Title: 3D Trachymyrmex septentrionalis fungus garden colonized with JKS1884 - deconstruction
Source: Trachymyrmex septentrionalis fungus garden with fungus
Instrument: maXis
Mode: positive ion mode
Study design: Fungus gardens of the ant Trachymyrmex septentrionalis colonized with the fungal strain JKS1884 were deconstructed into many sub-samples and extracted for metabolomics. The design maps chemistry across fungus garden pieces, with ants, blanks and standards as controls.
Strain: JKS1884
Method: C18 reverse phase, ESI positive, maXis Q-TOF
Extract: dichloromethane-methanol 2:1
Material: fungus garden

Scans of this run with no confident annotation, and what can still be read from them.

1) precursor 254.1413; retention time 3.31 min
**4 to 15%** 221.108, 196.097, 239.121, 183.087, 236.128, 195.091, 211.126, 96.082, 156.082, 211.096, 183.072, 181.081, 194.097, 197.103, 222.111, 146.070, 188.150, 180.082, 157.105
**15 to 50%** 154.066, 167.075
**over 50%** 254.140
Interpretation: Low-mass fragments fit 96.082 C6H10N+. Formula: undetermined. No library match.

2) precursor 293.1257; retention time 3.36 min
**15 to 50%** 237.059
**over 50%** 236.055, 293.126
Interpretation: Likely Quinolactacin A, CCC(C)C1N=C(O)c2c1n(C)c1ccccc1c2=O (C16H18N2O2, [M+Na]+).
Fragment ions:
  m/z 236.055 C12H9N2NaO2+•
  m/z 293.126 C16H18N2NaO2+ precursor
Chance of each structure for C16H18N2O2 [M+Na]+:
  Quinolactacin A, CCC(C)C1N=C(O)c2c1n(C)c1ccccc1c2=O (74%)
  Quinolactacin E, CC(C)CC1NC(=O)c2c1n(C)c1ccccc1c2=O (4%)
  something else (22%)

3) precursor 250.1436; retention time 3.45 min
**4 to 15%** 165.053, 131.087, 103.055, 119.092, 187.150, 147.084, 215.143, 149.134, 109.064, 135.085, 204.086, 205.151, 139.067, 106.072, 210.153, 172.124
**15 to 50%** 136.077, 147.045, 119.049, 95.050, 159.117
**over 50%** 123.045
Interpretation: The ion is C14H20NO3+.

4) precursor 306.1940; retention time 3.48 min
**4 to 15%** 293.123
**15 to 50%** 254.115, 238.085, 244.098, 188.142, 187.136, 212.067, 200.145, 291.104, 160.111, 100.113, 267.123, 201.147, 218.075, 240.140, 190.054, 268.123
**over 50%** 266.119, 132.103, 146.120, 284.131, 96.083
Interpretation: Low-mass fragments fit 160.111 C11H14N+, 132.103 C6H14NO2+, 100.113 C6H14N+. Formula: undetermined. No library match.

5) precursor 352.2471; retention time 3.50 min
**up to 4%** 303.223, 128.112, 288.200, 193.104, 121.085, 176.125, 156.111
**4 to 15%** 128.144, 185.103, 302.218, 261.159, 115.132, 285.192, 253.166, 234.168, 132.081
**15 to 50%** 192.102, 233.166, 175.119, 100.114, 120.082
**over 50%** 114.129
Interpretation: Tentative composition C20H34NO4+. This scan alone may not settle the call.
Fragment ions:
  m/z 192.102 C11H14NO2+

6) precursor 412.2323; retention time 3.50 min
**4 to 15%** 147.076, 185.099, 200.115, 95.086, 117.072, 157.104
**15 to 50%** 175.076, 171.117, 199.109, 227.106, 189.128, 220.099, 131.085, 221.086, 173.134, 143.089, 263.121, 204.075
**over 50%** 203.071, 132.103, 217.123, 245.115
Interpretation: The ion is C21H34NO7+. This scan alone may not settle the call.

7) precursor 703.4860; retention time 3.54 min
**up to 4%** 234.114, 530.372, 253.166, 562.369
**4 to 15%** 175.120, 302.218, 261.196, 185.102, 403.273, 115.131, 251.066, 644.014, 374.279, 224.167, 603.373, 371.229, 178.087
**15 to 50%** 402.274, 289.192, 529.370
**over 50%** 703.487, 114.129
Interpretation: Tentative composition C36H63N8O6+.
Fragment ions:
  m/z 114.129 C7H16N+
  m/z 175.120 C6H15N4O2+
  m/z 178.087 C10H12NO2+
  m/z 234.114 C13H16NO3+
  m/z 251.066 C11H11N2O5+
  m/z 261.196 C16H25N2O+
  m/z 289.192 C17H25N2O2+
  m/z 302.218 C13H28N5O3+
  m/z 529.370 C25H49N6O6+
  m/z 562.369 C28H48N7O5+
  m/z 703.487 C36H63N8O6+ precursor
Chance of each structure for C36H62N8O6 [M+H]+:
  CCC(C)C(C(=O)NC(CCCN=C(N)N)C(=O)O)N(C)C(=O)C(CC(C)C)NC(=O)C(Cc1ccccc1)NC(=O)C(CC(C)C)N(C)C (17%)
  something else (83%)

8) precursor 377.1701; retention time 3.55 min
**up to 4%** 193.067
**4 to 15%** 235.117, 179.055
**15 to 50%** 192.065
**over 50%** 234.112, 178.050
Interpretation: Likely formula C19H24N2O6 ([M+H]+, ion C19H25N2O6+). Likely class: Carboxylic acids and derivatives.
Fragment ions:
  m/z 178.050 C9H8NO3+
  m/z 192.065 C10H10NO3+
  m/z 234.112 C13H16NO3+
Chance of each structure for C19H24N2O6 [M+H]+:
  CC(C)CC(C(=O)N1CCCC1C(=O)O)N1Cc2c(O)cc(O)cc2C1=O (in silico) (18%)
  something else (82%)

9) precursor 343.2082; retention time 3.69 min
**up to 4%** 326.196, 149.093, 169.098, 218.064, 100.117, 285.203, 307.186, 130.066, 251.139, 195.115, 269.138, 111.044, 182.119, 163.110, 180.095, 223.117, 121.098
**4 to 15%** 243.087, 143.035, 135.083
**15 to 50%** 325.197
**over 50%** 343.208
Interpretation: Tentative composition C16H32NaO6+. This scan alone may not settle the call.

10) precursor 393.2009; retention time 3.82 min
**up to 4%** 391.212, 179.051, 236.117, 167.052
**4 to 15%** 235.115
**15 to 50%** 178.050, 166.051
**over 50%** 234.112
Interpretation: Tentative composition C20H29N2O6+.
Fragment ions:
  m/z 166.051 C8H8NO3+
  m/z 178.050 C9H8NO3+
  m/z 234.112 C13H16NO3+

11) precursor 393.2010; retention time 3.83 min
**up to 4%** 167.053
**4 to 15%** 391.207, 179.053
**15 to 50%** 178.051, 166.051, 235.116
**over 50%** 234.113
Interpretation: Tentative composition C20H29N2O6+.
Fragment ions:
  m/z 166.051 C8H8NO3+
  m/z 178.051 C9H8NO3+
  m/z 234.113 C13H16NO3+

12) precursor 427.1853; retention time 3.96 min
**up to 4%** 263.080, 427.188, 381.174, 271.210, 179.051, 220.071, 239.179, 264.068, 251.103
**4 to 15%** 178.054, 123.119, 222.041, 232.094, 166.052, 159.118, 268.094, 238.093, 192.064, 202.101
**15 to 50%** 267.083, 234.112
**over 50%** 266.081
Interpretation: Tentative composition C23H27N2O6+.
Fragment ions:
  m/z 222.041 C10H8NO5+
  m/z 234.112 C13H16NO3+
  m/z 266.081 C16H12NO3+
  m/z 427.188 C23H27N2O6+ precursor
Chance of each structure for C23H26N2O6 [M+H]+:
  CC(CCCCCO[N+](=O)[O-])C(C)c1cc(O)c2c(-c3ccncc3)cc(=O)oc2c1 (10%)
  something else (90%)

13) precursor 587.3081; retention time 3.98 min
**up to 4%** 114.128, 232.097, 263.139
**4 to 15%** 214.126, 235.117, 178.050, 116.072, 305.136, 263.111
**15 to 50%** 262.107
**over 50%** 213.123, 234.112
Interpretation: Tentative composition C30H43N4O8+. Another ion of the same compound would help confirm this.
Fragment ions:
  m/z 116.072 C5H10NO2+
  m/z 178.050 C9H8NO3+
  m/z 213.123 C10H17N2O3+
  m/z 234.112 C13H16NO3+
  m/z 262.107 C14H16NO4+
  m/z 305.136 C12H21N2O7+

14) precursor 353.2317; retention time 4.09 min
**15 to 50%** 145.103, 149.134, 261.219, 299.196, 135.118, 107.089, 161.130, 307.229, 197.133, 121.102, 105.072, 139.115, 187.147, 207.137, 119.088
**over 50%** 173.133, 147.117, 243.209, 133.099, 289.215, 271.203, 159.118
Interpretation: The ion is C20H33O5+. This scan alone may not settle the call.

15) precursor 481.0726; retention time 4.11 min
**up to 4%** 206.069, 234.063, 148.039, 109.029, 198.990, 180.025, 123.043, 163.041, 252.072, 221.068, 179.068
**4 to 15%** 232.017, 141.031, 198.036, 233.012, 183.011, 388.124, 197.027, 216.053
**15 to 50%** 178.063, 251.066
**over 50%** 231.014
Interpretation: Likely formula C20H20N2O8S2 ([M+H]+, ion C20H21N2O8S2+).
Fragment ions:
  m/z 178.063 C10H10O3+•
  m/z 183.011 C8H7O3S+
  m/z 197.027 C9H9O3S+
  m/z 233.012 C8H9O6S+
Chance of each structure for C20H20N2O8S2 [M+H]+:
  Gliovirin, COc1ccc(C2SSC34CC56OC5C=CC(O)C6ON3C(=O)C2NC4=O)c(O)c1OC (18%)
  COc1ccc(C2SC3NC(=O)C4(CC56OC5C=CC(O)C6ON4C3=O)S2)c(O)c1OC (6%)
  something else (76%)

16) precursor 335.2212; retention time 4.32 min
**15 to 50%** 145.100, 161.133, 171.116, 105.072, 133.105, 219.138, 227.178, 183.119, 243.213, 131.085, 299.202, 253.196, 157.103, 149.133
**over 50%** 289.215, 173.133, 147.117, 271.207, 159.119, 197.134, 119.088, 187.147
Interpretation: The ion is C20H31O4+.

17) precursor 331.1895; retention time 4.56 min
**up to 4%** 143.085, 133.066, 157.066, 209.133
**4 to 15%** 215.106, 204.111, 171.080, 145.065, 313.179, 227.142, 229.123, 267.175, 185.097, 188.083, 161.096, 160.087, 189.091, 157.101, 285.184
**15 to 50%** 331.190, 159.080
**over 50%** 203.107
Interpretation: [M+H]+ of C20H26O4; probably 15-Hydroxy-7-oxodehydroabietic acid, CC(C)(O)c1ccc2c(c1)C(=O)CC1C(C)(C(=O)O)CCCC21C or a near isomer. Likely class: Prenol lipids.
Fragment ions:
  m/z 145.065 C10H9O+
  m/z 157.101 C12H13+
  m/z 159.080 C11H11O+
  m/z 161.096 C11H13O+
  m/z 171.080 C12H11O+
  m/z 185.097 C13H13O+
  m/z 189.091 C12H13O2+
  m/z 203.107 C13H15O2+
  m/z 227.142 C16H19O+
  m/z 229.123 C15H17O2+
  m/z 267.175 C19H23O+ (loss of CH2O2 + H2O)
  m/z 285.184 C19H25O2+ (loss of CH2O2)
  m/z 313.179 C20H25O3+ (loss of H2O)
  m/z 331.190 C20H27O4+ precursor
Chance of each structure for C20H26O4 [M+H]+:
  15-Hydroxy-7-oxodehydroabietic acid, CC(C)(O)c1ccc2c(c1)C(=O)CC1C(C)(C(=O)O)CCCC21C (32%)
  something else (68%)

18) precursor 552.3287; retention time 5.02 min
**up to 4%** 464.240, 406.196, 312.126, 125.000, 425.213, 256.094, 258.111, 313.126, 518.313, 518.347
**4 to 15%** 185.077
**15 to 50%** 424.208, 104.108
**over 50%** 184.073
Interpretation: A weak lead: LPC 18:2;O2, C26H50NO9P, [M+H]+.
Fragment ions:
  m/z 184.073 C5H15NO4P+
  m/z 424.208 C18H35NO8P+

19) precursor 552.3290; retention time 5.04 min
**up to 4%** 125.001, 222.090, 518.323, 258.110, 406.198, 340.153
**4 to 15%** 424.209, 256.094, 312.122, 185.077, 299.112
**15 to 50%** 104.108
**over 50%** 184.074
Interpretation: A weak lead: LPC 18:2;O2, C26H50NO9P, [M+H]+.
Fragment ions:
  m/z 184.074 C5H15NO4P+
  m/z 256.094 C8H19NO6P+
  m/z 312.122 C11H23NO7P+
  m/z 424.209 C18H35NO8P+

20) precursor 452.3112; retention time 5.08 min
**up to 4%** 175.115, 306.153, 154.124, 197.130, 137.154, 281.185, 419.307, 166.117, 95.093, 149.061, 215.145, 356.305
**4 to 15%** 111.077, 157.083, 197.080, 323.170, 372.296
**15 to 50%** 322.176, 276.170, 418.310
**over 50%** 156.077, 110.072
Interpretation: Likely formula C24H41N3O5 ([M+H]+, ion C24H42N3O5+). Likely class: Carboxylic acids and derivatives.
Fragment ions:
  m/z 110.072 C5H8N3+
  m/z 156.077 C6H10N3O2+
  m/z 276.170 C15H22N3O2+
  m/z 322.176 C16H24N3O4+
Chance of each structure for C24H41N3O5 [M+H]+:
  O=C(O)CCCCCCCCCCCCCCCCC(=O)NC(Cc1cnc[nH]1)C(=O)O (in silico) (11%)
  something else (89%)

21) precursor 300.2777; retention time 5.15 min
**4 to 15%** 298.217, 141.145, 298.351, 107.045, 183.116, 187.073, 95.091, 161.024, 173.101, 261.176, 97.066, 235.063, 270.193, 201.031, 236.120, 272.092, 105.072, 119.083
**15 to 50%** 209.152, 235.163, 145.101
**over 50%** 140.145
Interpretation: Low-mass fragments fit 97.066 C6H9O+. Formula: undetermined. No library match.

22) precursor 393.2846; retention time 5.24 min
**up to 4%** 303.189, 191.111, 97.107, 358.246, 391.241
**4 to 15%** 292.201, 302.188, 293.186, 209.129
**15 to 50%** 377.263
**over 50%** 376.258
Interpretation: Tentatively CC(C)(C)C(=O)Nc1cc(NC(=O)C(C)(C)C)cc(NC(=O)C(C)(C)C)c1 (C21H33N3O3, [M+NH4]+). Likely class: Benzene and substituted derivatives.
Fragment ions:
  m/z 209.129 C11H17N2O2+
  m/z 292.201 C16H26N3O2+
  m/z 293.186 C16H25N2O3+
  m/z 302.188 C19H26O3+•
  m/z 376.258 C21H34N3O3+ (loss of NH3)
Chance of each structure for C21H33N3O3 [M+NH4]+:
  CC(C)(C)C(=O)Nc1cc(NC(=O)C(C)(C)C)cc(NC(=O)C(C)(C)C)c1 (65%)
  N-[3,5-bis(2-methylbutanoylamino)phenyl]-2-methylbutanamide, CCC(C)C(=O)Nc1cc(NC(=O)C(C)CC)cc(NC(=O)C(C)CC)c1 (5%)
  something else (30%)
